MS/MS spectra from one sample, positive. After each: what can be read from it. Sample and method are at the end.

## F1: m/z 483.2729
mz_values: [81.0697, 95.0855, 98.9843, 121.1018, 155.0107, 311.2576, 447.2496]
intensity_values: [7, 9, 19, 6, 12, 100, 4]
label: ["C6H9+", "C7H11+", "H4O4P+", "C9H13+", "C3H8O5P+", "C19H35O3+", null]
-> A weak lead: LPG 16:1, C22H43O9P, [M+H]+. Eluted at 11.6 min.

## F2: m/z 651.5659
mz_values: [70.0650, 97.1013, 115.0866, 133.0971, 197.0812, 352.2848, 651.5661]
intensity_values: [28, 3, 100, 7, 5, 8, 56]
label: ["C4H8N+", null, "C5H11N2O+", "C5H13N2O2+", "C10H13O4+", "C21H38NO3+", "precursor"]
-> [M+H]+ of C39H74N2O5; a weak lead is CCCCCCCCC=CCCCCCCCCCCCC(=O)OC(CCCCC)CCCCCC(=O)NC(CCCN)C(=O)O or something close to it. Likely class: Carboxylic acids and derivatives. Eluted at 19.7 min.

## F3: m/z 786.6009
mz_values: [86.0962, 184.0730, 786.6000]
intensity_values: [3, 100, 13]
label: [null, "C5H15NO4P+", "precursor"]
-> The ion is C44H85NO8P+. Eluted at 16.1 min.

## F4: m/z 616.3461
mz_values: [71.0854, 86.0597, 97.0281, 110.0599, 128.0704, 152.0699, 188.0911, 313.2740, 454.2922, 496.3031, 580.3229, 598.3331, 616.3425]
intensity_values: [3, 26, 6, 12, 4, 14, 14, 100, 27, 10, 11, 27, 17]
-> Mass differences fit C6H10O5 to 454.2922. Formula candidates: C27H55NO12P+ (score 0.60, explains 100%); C32H51NNaO9+ (score 0.37, explains 100%). If right, neutral C27H54NO12P, [M+H]+. Assuming C27H55NO12P+: main product ions: 598.3331 C27H53NO11P+, 580.3229 C27H51NO10P+, 496.3031 C23H47NO8P+, 454.2922 C21H45NO7P+, 313.2740 C19H37O3+, 188.0911 C8H14NO4+, 152.0699 C8H10NO2+, 128.0704 C6H10NO2+, 110.0599 C6H8NO+, 97.0281 C5H5O2+, 86.0597 C4H8NO+. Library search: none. Eluted at 11.3 min.

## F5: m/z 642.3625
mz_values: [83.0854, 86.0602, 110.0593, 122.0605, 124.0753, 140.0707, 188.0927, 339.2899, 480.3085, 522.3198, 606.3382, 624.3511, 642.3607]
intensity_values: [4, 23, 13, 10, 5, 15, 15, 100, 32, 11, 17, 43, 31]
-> Mass differences fit H2O to 624.3511, C6H10O5 to 480.3085. By mass alone: 140.0707 C7H10NO2+, 122.0605 C7H8NO+, 86.0602 C4H8NO+. No formula scored well. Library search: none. Eluted at 11.6 min.

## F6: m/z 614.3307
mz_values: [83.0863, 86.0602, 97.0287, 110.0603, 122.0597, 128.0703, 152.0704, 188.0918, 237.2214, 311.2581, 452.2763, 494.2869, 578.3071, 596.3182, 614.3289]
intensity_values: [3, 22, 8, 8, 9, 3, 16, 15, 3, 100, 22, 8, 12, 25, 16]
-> Mass differences fit H2O to 596.3182, C6H10O5 to 452.2763. Formula candidates: C27H53NO12P+ (score 0.51, explains 97%); C32H49NNaO9+ (score 0.35, explains 97%); C29H53KNO10+ (score 0.11, explains 97%). If right, neutral C27H52NO12P, [M+H]+. Assuming C27H53NO12P+: fragment formulas: 596.3182 C27H51NO11P+, 578.3071 C27H49NO10P+, 494.2869 C23H45NO8P+, 452.2763 C21H43NO7P+, 311.2581 C19H35O3+, 188.0918 C8H14NO4+, 152.0704 C8H10NO2+, 122.0597 C7H8NO+, 110.0603 C6H8NO+, 97.0287 C5H5O2+, 86.0602 C4H8NO+. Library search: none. Eluted at 10.5 min.

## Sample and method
Source: Mus musculus
Mass spectrometer: impact II
Preparation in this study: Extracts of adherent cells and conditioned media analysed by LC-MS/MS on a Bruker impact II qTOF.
Sample metadata: treatment: exposed to B. thailandensis; time: 0 h post exposure; dose: MOI 200; material: cells; strain: RAW264.7
Data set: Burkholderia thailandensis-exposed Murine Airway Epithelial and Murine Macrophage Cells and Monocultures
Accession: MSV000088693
